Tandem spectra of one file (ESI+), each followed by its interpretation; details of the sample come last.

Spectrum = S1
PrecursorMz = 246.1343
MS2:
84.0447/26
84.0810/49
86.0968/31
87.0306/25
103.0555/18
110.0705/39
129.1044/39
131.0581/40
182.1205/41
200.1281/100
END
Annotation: C11H20NO5+; most likely C11H19NO5 as [M+H]+. No structure assigned. (p = 0.71). It comes off at 0.9 min.
Peak formulas, by exact mass: 84.0447 C4H6NO+; 84.0810 C5H10N+; 86.0968 C5H12N+; 200.1281 C10H18NO3+ loss of CH2O2

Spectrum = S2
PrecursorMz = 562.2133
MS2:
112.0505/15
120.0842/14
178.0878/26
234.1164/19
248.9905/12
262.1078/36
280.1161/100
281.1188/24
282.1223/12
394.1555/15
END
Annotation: Best ion formula, uncertain: C24H36NO14+. This scan alone may not settle the call. (p = 0.72). It comes off at 1.3 min.
Peak formulas, by exact mass: 262.1078 C14H16NO4+; 394.1555 C12H28NO13+

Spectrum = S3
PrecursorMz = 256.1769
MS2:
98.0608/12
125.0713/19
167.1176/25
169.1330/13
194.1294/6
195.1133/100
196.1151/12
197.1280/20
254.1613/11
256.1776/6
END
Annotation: Best ion formula, uncertain: C11H22N5O2+. Class: Carboxylic acids and derivatives. (p = 0.67). It comes off at 1.0 min.
Peak formulas, by exact mass: 98.0608 C5H8NO+; 125.0713 C6H9N2O+; 167.1176 C9H15N2O+ loss of C2H7N3O; 169.1330 C9H17N2O+ loss of C2H5N3O; 194.1294 C10H16N3O+ loss of CH6N2O; 195.1133 C10H15N2O2+ loss of CH7N3; 197.1280 C10H17N2O2+ loss of CH5N3; 256.1776 C11H22N5O2+ (precursor)
Possible structures for C11H21N5O2 [M+H]+ (probability): CC(C)C1NC(=O)C(CCCNC(=N)N)NC1=O (in silico): 0.16; other: 0.84

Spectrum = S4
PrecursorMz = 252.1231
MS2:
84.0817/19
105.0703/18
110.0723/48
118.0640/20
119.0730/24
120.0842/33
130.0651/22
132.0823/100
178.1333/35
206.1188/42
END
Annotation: C13H18NO4+; most likely C13H17NO4 as [M+H]+. No structure assigned. It comes off at 1.4 min.

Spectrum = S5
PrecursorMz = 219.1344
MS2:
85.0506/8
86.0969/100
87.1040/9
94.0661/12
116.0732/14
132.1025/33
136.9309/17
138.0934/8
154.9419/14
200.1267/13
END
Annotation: Best ion formula, uncertain: C9H19N2O4+. Class: Carboxylic acids and derivatives. (p = 0.64). It comes off at 1.1 min.
Peak formulas, by exact mass: 86.0969 C5H12N+; 94.0661 C6H8N+; 132.1025 C6H14NO2+ loss of C3H5NO2

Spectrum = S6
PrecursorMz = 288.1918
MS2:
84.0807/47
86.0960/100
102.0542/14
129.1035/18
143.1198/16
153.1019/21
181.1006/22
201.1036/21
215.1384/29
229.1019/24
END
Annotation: C13H26N3O4+; most likely C13H25N3O4 as [M+H]+. No structure assigned. (p = 0.72). It comes off at 1.2 min.
Peak formulas, by exact mass: 84.0807 C5H10N+; 86.0960 C5H12N+; 102.0542 C4H8NO2+; 153.1019 C8H13N2O+; 215.1384 C10H19N2O3+ loss of C3H7NO
Possible structures for C13H25N3O4 [M+H]+ (probability): Gly-Ile-Val, CCC(C)C(NC(=O)CN)C(=O)NC(C(=O)O)C(C)C: 0.10; Leu-Gly-Val, CC(C)CC(N)C(=O)NCC(=O)NC(C(=O)O)C(C)C: 0.08; Gly-Leu-Val, CC(C)CC(NC(=O)CN)C(=O)NC(C(=O)O)C(C)C: 0.06; Ile-Gly-Val, CCC(C)C(N)C(=O)NCC(=O)NC(C(=O)O)C(C)C: 0.06; other: 0.70

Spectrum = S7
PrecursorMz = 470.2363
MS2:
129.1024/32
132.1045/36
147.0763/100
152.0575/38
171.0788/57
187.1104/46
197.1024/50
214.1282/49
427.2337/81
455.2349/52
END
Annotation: Small ions: 147.0763 C5H11N2O3+, 129.1024 C6H13N2O+. It comes off at 1.3 min.

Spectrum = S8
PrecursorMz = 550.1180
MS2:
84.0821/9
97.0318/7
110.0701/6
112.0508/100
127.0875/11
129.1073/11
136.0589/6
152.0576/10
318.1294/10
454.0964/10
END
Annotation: Best ion formula, uncertain: C18H25N5O13P+. (p = 0.59). It comes off at 1.0 min.
Peak formulas, by exact mass: 112.0508 C4H6N3O+; 127.0875 C6H11N2O+; 318.1294 C12H20N3O7+; 454.0964 C13H21N5O11P+ loss of C5H4O2
Possible structures for C18H24N5O13P [M+H]+ (probability): Nc1ccn(C2OC(CO)C(OP(=O)(O)OCC3OC(n4ccc(=O)[nH]c4=O)C(O)C3O)C2O)c(=O)n1: 0.34; Nc1ccn(C2OC(COP(=O)(O)OC3C(CO)OC(n4ccc(=O)[nH]c4=O)C3O)C(O)C2O)c(=O)n1: 0.12; other: 0.54

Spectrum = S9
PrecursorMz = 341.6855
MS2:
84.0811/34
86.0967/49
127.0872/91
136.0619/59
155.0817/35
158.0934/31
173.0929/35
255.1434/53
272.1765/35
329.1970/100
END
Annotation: Small ions: 127.0872 C6H11N2O+, 86.0967 C5H12N+, 84.0811 C5H10N+. Often a marker: 86.0967 (leucine or isoleucine immonium), 84.0811 (lysine or pipecolate immonium); isomers are possible. It comes off at 1.0 min.

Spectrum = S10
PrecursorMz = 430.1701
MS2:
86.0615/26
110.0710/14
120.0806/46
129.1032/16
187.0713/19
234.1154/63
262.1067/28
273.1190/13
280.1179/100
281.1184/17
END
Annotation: Ion formula C19H28NO10+; adduct and structure open. This scan alone may not settle the call. It comes off at 1.3 min.

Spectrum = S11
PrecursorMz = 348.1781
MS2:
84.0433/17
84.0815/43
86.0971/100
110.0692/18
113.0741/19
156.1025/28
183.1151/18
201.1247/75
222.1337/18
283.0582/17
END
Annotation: Small ions: 156.1025 C8H14NO2+, 86.0971 C5H12N+, 84.0815 C5H10N+. Often a marker: 86.0971 (leucine or isoleucine immonium), 84.0815 (lysine or pipecolate immonium); isomers are possible. It comes off at 1.2 min.

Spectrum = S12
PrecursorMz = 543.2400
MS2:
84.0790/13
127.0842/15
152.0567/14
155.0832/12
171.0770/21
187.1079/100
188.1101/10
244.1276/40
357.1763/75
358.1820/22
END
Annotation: C22H35N6O10+; most likely C22H34N6O10 as [M+H]+. No structure assigned. This scan alone may not settle the call. (p = 0.83). It comes off at 1.0 min.
Peak formulas, by exact mass: 152.0567 C5H6N5O+; 171.0770 C7H11N2O3+; 187.1079 C8H15N2O3+; 244.1276 C8H16N6O3+•

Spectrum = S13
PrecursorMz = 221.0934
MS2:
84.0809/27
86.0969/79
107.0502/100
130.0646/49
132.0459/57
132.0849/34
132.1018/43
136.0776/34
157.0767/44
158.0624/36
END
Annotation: Ion formula C11H13N2O3+; adduct and structure open. This scan alone may not settle the call. It comes off at 1.3 min.

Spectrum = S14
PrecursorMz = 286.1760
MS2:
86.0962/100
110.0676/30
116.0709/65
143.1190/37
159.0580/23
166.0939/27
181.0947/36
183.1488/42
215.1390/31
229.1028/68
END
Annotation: Ion formula C13H24N3O4+; adduct and structure open. This scan alone may not settle the call. It comes off at 1.2 min.

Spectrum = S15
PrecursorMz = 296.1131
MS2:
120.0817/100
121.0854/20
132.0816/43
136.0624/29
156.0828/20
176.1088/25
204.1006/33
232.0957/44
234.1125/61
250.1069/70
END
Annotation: C14H18NO6+; most likely C14H17NO6 as [M+H]+. No structure assigned. (p = 0.86). It comes off at 1.3 min.
Peak formulas, by exact mass: 120.0817 C8H10N+; 132.0816 C9H10N+; 232.0957 C13H14NO3+ loss of CH2O2 + H2O; 234.1125 C13H16NO3+ loss of CH2O3; 250.1069 C13H16NO4+ loss of CH2O2
Possible structures for C14H17NO6 [M+H]+ (probability): 2-[[(1R)-1-carboxy-2-phenylethyl]amino]pentanedioic acid, O=C(O)CCC(NC(Cc1ccccc1)C(=O)O)C(=O)O: 0.19; other: 0.81

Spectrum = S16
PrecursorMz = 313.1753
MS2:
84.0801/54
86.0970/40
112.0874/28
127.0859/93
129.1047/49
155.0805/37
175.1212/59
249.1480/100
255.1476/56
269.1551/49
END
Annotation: Tentative formulas, best first: C15H25N2O5+ 0.18. Small ions: 86.0970 C5H12N+, 84.0801 C5H10N+. Often a marker: 86.0970 (leucine or isoleucine immonium), 84.0801 (lysine or pipecolate immonium); isomers are possible. It comes off at 1.0 min.

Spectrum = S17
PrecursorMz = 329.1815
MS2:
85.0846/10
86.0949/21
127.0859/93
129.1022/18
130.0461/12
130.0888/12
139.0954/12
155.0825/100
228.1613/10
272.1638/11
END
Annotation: Best ion formula, uncertain: C14H25N4O5+. This scan alone may not settle the call. It comes off at 1.1 min.

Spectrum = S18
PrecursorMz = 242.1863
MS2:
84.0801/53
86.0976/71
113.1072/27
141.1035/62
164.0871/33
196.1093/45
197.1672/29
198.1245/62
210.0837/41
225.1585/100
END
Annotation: Best ion formula, uncertain: C12H24N3O2+. It comes off at 1.3 min.

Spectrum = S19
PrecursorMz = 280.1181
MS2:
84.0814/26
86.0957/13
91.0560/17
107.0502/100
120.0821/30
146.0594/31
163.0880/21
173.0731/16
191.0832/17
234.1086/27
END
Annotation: Best ion formula, uncertain: C14H18NO5+. It comes off at 1.4 min.

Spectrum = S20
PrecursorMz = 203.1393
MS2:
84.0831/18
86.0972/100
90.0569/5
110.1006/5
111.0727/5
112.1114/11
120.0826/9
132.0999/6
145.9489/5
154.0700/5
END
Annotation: C9H19N2O3+; most likely C9H18N2O3 as [M+H]+. No structure assigned. Class: Carboxylic acids and derivatives. (p = 0.81). It comes off at 1.1 min.
Peak formulas, by exact mass: 86.0972 C5H12N+; 112.1114 C7H14N+ loss of C2H5NO3
Possible structures for C9H18N2O3 [M+H]+ (probability): Leu-ala, CC(C)CC(N)C(=O)NC(C)C(=O)O: 0.05; Ala-Leu, CC(C)CC(NC(=O)C(C)N)C(=O)O: 0.05; other: 0.90

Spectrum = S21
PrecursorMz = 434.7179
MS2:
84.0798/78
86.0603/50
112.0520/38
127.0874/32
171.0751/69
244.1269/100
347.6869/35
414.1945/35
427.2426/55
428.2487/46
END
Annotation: Small ions: 127.0874 C6H11N2O+, 86.0603 C4H8NO+. It comes off at 1.0 min.

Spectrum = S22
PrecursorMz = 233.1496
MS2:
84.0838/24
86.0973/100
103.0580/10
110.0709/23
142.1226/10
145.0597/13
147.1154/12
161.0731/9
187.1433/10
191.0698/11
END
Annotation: Best ion formula, uncertain: C10H21N2O4+. Class: Carboxylic acids and derivatives. (p = 0.80). It comes off at 1.2 min.
Peak formulas, by exact mass: 86.0973 C5H12N+; 142.1226 C8H16NO+ loss of C2H5NO3; 187.1433 C9H19N2O2+ loss of CH2O2

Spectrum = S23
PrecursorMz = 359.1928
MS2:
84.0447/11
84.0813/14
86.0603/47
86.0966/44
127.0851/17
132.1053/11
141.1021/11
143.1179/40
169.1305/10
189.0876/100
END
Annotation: C15H27N4O6+; most likely C15H26N4O6 as [M+H]+. No structure assigned. Class: Carboxylic acids and derivatives. This scan alone may not settle the call. (p = 0.90). It comes off at 1.3 min.
Peak formulas, by exact mass: 84.0447 C4H6NO+; 84.0813 C5H10N+; 86.0603 C4H8NO+; 86.0966 C5H12N+; 141.1021 C7H13N2O+; 143.1179 C7H15N2O+; 189.0876 C7H13N2O4+
Possible structures for C15H26N4O6 [M+H]+ (probability): CC(C)CC(NC(=O)CN)C(=O)N1CC(O)CC1C(=O)NCC(=O)O (in silico): 0.08; CCC(C)C(NC(=O)CN)C(=O)N1CC(O)CC1C(=O)NCC(=O)O (in silico): 0.03; other: 0.89

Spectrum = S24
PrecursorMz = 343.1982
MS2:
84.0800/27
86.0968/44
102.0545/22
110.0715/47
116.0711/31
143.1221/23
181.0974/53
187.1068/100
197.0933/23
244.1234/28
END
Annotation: Best ion formula, uncertain: C15H27N4O5+. This scan alone may not settle the call. (p = 0.74). It comes off at 1.3 min.
Peak formulas, by exact mass: 84.0800 C5H10N+; 86.0968 C5H12N+; 102.0545 C4H8NO2+; 110.0715 C5H8N3+; 116.0711 C5H10NO2+; 181.0974 C9H13N2O2+; 187.1068 C8H15N2O3+
Possible structures for C15H26N4O5 [M+H]+ (probability): Leu-Asn-Pro, CC(C)CC(N)C(=O)NC(CC(N)=O)C(=O)N1CCCC1C(=O)O: 0.09; Ile-Asn-Pro, CCC(C)C(N)C(=O)NC(CC(N)=O)C(=O)N1CCCC1C(=O)O: 0.03; other: 0.88

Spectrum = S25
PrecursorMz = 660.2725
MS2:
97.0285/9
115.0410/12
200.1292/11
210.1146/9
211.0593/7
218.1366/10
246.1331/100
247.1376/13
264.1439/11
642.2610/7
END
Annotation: No annotation. It comes off at 1.0 min.

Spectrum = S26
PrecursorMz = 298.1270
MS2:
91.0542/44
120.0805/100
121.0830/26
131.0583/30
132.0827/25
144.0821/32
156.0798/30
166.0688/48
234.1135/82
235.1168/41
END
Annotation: Ion formula C14H20NO6+; adduct and structure open. This scan alone may not settle the call. It comes off at 1.2 min.

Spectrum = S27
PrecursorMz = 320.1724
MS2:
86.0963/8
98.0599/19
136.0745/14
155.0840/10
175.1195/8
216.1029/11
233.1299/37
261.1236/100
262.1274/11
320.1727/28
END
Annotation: Tentatively N=C(N)NCCCC1NC(=O)C(Cc2ccc(O)cc2)NC1=O or a related isomer (C15H21N5O3, [M+H]+). (p = 0.64). It comes off at 1.0 min.
Peak formulas, by exact mass: 86.0963 C5H12N+; 98.0599 C5H8NO+; 136.0745 C6H8N4+•; 175.1195 C6H15N4O2+; 216.1029 C13H14NO2+; 261.1236 C14H17N2O3+ loss of CH5N3; 320.1727 C15H22N5O3+ (precursor)
Possible structures for C15H21N5O3 [M+H]+ (probability): N=C(N)NCCCC1NC(=O)C(Cc2ccc(O)cc2)NC1=O: 0.64; other: 0.36

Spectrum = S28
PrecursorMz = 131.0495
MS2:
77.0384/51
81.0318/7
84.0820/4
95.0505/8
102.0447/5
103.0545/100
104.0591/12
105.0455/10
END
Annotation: Ion formula C9H7O+; adduct and structure open. This scan alone may not settle the call. (p = 0.98). It comes off at 1.1 min.
Peak formulas, by exact mass: 77.0384 C6H5+ loss of C3H2O; 103.0545 C8H7+ loss of CO

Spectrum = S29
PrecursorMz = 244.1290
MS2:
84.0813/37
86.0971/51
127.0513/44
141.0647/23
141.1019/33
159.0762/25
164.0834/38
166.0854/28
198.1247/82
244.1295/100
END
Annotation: Best ion formula, uncertain: C10H18N3O4+. This scan alone may not settle the call. (p = 0.78). It comes off at 1.3 min.
Peak formulas, by exact mass: 84.0813 C5H10N+; 86.0971 C5H12N+; 141.1019 C7H13N2O+; 159.0762 C6H11N2O3+ loss of C4H7NO; 166.0854 C9H12NO2+ loss of CH6N2O2; 198.1247 C9H16N3O2+ loss of CH2O2; 244.1295 C10H18N3O4+ (precursor)

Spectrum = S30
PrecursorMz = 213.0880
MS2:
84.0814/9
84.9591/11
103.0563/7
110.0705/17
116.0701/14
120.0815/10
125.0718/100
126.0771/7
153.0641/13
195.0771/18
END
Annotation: C9H13N2O4+; most likely C9H12N2O4 as [M+H]+. No structure assigned. Class: Carboxylic acids and derivatives. This scan alone may not settle the call. (p = 0.87). It comes off at 1.0 min.
Peak formulas, by exact mass: 84.0814 C5H10N+; 116.0701 C5H10NO2+ loss of C4H3NO2; 120.0815 C8H10N+ loss of CH3NO4; 125.0718 C6H9N2O+ loss of C3H4O3; 195.0771 C9H11N2O3+ loss of H2O
Possible structures for C9H12N2O4 [M+H]+ (probability): O=C(O)CC1NC(=O)C2CCCN2C1=O: 0.43; other: 0.57

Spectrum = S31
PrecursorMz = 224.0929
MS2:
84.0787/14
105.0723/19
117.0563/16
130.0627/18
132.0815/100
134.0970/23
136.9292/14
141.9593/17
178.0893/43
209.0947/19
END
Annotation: Ion formula C11H14NO4+; adduct and structure open. This scan alone may not settle the call. It comes off at 1.3 min.

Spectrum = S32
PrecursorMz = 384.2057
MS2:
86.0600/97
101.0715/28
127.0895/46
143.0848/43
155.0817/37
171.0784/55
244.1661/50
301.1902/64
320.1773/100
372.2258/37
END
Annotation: Small ions: 143.0848 C11H11+, 101.0715 C4H9N2O+, 86.0600 C4H8NO+. It comes off at 1.1 min.

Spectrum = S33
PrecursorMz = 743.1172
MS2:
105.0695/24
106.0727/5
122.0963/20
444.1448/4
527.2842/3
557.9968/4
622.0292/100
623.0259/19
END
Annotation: Small ions: 122.0963 C8H12N+, 105.0695 C8H9+. It comes off at 1.5 min.

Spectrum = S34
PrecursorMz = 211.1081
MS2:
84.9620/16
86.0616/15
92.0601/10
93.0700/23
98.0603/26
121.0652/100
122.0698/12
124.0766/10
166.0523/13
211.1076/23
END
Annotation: C10H15N2O3+; most likely C10H14N2O3 as [M+H]+. No structure assigned. (p = 0.80). It comes off at 1.2 min.
Peak formulas, by exact mass: 93.0700 C7H9+; 98.0603 C5H8NO+; 121.0652 C8H9O+ loss of C2H6N2O2; 124.0766 C7H10NO+ loss of C3H5NO2; 211.1076 C10H15N2O3+ (precursor)

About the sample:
Organism: Porphyromonas sp. oral taxon 278
MS platform: maXis
Preparation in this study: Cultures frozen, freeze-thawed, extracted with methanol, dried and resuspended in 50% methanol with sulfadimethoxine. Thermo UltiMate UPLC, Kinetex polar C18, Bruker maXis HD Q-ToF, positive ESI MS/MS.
Material: bacterial culture
Extract: methanol
Method: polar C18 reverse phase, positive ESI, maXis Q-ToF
Time: 72 h anaerobic incubation
Medium: fecal culture medium with bile salts
Strain: Porphyromonas sp. W7784
Study: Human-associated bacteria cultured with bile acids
